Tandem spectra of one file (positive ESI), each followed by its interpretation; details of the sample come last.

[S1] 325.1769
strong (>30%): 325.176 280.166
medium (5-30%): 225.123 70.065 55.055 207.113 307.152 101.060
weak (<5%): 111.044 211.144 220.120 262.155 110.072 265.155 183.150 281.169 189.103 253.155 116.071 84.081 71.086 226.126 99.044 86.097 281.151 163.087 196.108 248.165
Best ion formula, uncertain: C16H25N2O5+. This scan alone may not settle the call. Retention 123 s.

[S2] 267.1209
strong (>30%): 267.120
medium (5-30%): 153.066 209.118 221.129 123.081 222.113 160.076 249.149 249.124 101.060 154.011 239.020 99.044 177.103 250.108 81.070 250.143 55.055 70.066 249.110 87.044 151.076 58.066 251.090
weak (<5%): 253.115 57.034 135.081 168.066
Losses from the precursor: H2O to 249.110. Small ions: 123.081 C8H11O+, 101.060 C5H9O2+, 99.044 C5H7O2+, 87.044 C4H7O2+, 81.070 C6H9+, 70.066 C4H8N+, 58.066 C3H8N+, 57.034 C3H5O+, 55.055 C4H7+. Often a marker: 70.066 (proline immonium); isomers are possible. Retention 124 s.

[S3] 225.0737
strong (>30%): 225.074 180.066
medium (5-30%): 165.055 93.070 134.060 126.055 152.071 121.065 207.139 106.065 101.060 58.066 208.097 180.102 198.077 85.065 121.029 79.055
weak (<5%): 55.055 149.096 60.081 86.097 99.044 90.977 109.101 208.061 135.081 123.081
Small ions: 152.071 C8H10NO2+, 123.081 C8H11O+, 106.065 C7H8N+, 101.060 C5H9O2+, 99.044 C5H7O2+, 93.070 C7H9+, 85.065 C5H9O+, 79.055 C6H7+, 60.081 C3H10N+, 58.066 C3H8N+, 55.055 C4H7+. Retention 125 s.

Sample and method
Source: Homo sapiens
MS platform: Q Exactive
Study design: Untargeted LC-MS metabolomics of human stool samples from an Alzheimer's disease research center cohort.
Material: stool
Title: U19 Stanford ADRC Samples
